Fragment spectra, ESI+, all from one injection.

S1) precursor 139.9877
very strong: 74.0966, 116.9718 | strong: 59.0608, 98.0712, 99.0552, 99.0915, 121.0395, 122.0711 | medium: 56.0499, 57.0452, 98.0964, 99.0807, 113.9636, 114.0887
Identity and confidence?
No confident match or formula. Elutes at 345 s.

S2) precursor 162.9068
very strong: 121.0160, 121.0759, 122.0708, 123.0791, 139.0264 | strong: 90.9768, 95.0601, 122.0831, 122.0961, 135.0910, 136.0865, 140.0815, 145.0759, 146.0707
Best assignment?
Unknown. Elutes at 346 s.

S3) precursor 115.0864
very strong: 73.0763 [C3H9N2+ loss of C2H2O] | strong: 56.0499 [C3H6N+ loss of C2H5NO], 59.0608 [C2H7N2+ loss of C3H4O], 70.0654 [C4H8N+ loss of CH3NO] | medium: 58.0656 [C3H8N+ loss of C2H3NO], 72.0811 [C4H10N+ loss of HNCO], 74.0602 [C3H8NO+ loss of C2H3N], 115.0865 [C5H11N2O+ (precursor)] | weak: 57.0339, 60.0448
Best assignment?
C5H11N2O+; most likely C5H10N2O as [M+H]+. No structure assigned. Confidence 0.89. Elutes at 347 s.
Possible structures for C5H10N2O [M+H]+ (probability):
- N-(1-aminopropylidene)acetamide, CCC(N)=NC(C)=O, p=0.06
- N-ethanimidoyl-N-methylacetamide, CC(=N)N(C)C(C)=O, p=0.05
- other, p=0.89

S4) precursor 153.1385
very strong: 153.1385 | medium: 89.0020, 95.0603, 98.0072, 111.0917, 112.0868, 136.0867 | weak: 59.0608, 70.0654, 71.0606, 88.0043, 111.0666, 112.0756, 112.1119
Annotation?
Tentative composition C9H17N2+. Elutes at 347 s.

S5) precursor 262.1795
very strong: 262.1797 [C16H24NO2+ (precursor)] | strong: 58.0656 [C3H8N+] | medium: 57.0703 [C4H9+], 59.0608, 189.0910 [C12H13O2+ loss of C4H11N] | weak: 80.9480, 124.0864, 144.9819, 147.0806, 149.0598, 161.0962 [C11H13O+], 165.0909 [C10H13O2+ loss of C6H11N], 206.1173 [C12H16NO2+ loss of C4H8], 245.1531 [C16H21O2+ loss of NH3]
Best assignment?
Ion formula C16H24NO2+; adduct and structure open. A better scan would help confirm this. Confidence 0.95. Elutes at 348 s.

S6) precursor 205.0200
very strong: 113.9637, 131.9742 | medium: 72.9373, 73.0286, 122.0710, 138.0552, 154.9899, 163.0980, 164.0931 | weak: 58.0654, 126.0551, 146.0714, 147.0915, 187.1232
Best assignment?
Likely iron adduct ion: FeC4H13N4S+. Confidence 0.72. Elutes at 349 s.

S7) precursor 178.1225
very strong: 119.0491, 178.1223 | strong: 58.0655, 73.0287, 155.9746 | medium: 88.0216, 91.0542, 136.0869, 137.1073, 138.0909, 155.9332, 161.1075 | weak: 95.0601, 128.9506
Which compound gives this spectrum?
Ion formula C11H16NO+; adduct and structure open. Elutes at 350 s.

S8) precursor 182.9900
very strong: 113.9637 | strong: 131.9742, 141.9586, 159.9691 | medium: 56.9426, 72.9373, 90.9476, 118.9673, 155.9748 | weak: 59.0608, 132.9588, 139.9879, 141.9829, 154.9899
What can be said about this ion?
Reads as inorganic or metal-containing ion. Confidence 0.80. Elutes at 350 s.

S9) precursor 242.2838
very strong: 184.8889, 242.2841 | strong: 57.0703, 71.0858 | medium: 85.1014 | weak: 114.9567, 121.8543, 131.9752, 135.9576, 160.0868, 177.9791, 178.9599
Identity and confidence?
Ion formula C16H36N+; adduct and structure open. Elutes at 350 s.

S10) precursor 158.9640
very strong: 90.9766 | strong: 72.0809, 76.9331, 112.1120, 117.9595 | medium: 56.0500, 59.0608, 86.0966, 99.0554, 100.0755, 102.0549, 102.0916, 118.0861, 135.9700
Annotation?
Reads as inorganic or metal-containing ion. Confidence 0.80. Elutes at 351 s.

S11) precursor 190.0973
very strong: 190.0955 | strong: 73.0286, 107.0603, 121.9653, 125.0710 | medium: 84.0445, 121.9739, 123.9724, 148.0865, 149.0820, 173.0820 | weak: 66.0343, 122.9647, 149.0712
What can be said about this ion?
Losses from the precursor: C2H2O to 148.0865. Small ions: 149.0820 C7H9N4+, 148.0865 C8H10N3+, 107.0603 C6H7N2+, 84.0445 C4H6NO+, 66.0343 C4H4N+. Commonly read as 84.0445 (glutamate or glutamine fragment), though other structures fit. Elutes at 352 s.

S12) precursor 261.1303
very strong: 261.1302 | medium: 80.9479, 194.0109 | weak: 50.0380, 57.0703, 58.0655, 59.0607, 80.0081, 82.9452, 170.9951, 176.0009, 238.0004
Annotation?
Ion formula C10H22NaO6+; adduct and structure open. Another ion of the same compound would help confirm this. Elutes at 354 s.

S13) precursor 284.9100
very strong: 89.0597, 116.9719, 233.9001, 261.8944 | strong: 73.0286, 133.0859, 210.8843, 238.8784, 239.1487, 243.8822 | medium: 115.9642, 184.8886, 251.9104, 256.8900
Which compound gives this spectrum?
Reads as inorganic or metal-containing ion. Confidence 0.80. Elutes at 354 s.

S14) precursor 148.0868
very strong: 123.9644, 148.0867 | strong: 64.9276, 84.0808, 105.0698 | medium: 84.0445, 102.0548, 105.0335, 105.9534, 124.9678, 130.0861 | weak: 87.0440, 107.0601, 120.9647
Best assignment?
Ion formula C8H10N3+; adduct and structure open. Another ion of the same compound would help confirm this. Some main peaks are unassigned, so the spectrum may be mixed. Elutes at 355 s.

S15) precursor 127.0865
very strong: 59.0608 [C2H7N2+ loss of C4H4O], 109.0285, 127.0865 [C6H11N2O+ (precursor)] | strong: 69.0338 [C4H5O+ loss of C2H6N2], 81.0336 [C5H5O+ loss of CH6N2], 82.0652 [C5H8N+ loss of CH3NO], 85.0396 [C3H5N2O+ loss of C3H6], 85.0760 [C4H9N2+ loss of C2H2O], 99.0919 [C5H11N2+ loss of CO], 100.0757 [C5H10NO+ loss of HCN] | medium: 68.0498 [C4H6N+ loss of C2H5NO], 86.0601 [C4H8NO+ loss of C2H3N], 86.0966, 110.0601 [C6H8NO+ loss of NH3]
Identity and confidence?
C6H11N2O+; most likely C6H10N2O as [M+H]+. No structure assigned. Confidence 0.91. Elutes at 355 s.
Possible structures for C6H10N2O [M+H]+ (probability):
- 2,4-dimethyl-4,5-dihydro-1H-pyrimidin-6-one, CC1=NC(C)CC(=O)N1, p=0.32
- 2,5-dimethyl-4,5-dihydro-1H-pyrimidin-6-one, CC1=NCC(C)C(=O)N1, p=0.12
- 2-methyl-1,4,5,6-tetrahydro-1,3-diazepin-7-one, CC1=NCCCC(=O)N1, p=0.05
- other, p=0.51

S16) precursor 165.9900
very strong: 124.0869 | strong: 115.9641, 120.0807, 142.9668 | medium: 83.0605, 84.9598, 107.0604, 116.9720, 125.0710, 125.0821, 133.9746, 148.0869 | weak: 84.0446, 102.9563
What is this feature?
No annotation. Elutes at 357 s.

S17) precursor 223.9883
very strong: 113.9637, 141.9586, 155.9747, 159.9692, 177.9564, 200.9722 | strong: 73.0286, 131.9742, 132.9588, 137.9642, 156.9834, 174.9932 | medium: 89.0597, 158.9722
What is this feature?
Reads as inorganic or metal-containing ion. Confidence 0.80. Elutes at 357 s.

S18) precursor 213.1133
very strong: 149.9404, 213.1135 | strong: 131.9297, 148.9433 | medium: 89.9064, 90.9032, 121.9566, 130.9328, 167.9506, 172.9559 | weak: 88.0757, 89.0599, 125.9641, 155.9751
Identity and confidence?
Reads as inorganic or metal-containing ion. Confidence 0.80. Elutes at 358 s.

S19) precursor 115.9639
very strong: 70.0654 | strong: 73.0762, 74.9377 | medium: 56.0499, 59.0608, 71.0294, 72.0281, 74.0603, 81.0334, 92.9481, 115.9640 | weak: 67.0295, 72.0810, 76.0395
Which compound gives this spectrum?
Not annotated. Elutes at 358 s.

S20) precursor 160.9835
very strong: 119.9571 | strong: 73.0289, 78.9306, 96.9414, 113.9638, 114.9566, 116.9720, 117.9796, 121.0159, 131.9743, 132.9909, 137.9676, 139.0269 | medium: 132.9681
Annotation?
Reads as inorganic or metal-containing ion. Confidence 0.80. Elutes at 358 s.

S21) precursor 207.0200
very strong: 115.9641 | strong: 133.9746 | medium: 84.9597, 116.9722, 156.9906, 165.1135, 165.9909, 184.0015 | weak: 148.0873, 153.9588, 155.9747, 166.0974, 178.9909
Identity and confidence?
Reads as inorganic or metal-containing ion. A better scan would help confirm this. Confidence 0.77. Elutes at 359 s.

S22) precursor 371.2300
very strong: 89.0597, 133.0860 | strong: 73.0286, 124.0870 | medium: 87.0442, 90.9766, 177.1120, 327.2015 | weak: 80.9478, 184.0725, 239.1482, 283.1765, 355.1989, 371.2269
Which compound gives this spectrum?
Small ions: 133.0860 C6H13O3+, 124.0870 C6H10N3+, 89.0597 C4H9O2+, 87.0442 C4H7O2+, 73.0286 C3H5O2+. Commonly read as 133.0860 (polyethylene glycol unit), 89.0597 (polyethylene glycol unit), though other structures fit. Elutes at 360 s.

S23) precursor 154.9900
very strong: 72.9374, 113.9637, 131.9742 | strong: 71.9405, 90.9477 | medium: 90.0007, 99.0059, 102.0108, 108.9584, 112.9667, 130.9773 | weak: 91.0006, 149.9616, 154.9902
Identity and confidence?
Reads as inorganic or metal-containing ion. Confidence 0.80. Elutes at 360 s.

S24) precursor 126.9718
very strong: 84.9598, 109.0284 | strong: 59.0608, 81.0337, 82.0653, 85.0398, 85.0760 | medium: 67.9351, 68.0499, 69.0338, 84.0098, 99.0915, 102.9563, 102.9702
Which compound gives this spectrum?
No annotation. Elutes at 360 s.

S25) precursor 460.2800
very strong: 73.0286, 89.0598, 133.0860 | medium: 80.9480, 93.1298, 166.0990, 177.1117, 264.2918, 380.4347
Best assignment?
Small ions: 133.0860 C6H13O3+, 89.0598 C4H9O2+, 73.0286 C3H5O2+. Commonly read as 133.0860 (polyethylene glycol unit), 89.0598 (polyethylene glycol unit), though other structures fit. Candidate ion formulas, none certain: C25H38N3O5+, score 0.41. Elutes at 360 s.

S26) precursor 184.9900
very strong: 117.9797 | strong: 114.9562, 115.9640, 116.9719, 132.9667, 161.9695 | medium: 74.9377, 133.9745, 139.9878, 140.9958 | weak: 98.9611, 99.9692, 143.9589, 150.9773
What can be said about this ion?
Reads as inorganic or metal-containing ion. Confidence 0.80. Elutes at 361 s.

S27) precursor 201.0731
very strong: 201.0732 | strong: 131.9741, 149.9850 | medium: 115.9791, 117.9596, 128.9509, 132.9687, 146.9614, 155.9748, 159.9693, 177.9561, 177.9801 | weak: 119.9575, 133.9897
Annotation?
Reads as inorganic or metal-containing ion. Confidence 0.80. Elutes at 361 s.

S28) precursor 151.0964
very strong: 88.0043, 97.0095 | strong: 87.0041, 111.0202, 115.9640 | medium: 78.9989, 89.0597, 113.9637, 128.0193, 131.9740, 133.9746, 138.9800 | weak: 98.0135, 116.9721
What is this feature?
Ion formula C6H15O4+; adduct and structure open. Some main peaks are unassigned, so the spectrum may be mixed. Elutes at 362 s.

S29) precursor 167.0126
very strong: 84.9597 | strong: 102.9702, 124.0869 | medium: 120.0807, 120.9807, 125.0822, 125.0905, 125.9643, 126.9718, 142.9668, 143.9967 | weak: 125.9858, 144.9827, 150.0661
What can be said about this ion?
Reads as inorganic or metal-containing ion. Confidence 0.80. Elutes at 362 s.

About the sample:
Mass spectrometer: Q Exactive
Sample: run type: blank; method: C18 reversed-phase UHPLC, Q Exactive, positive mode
Project: EMP 500 Metabolomics
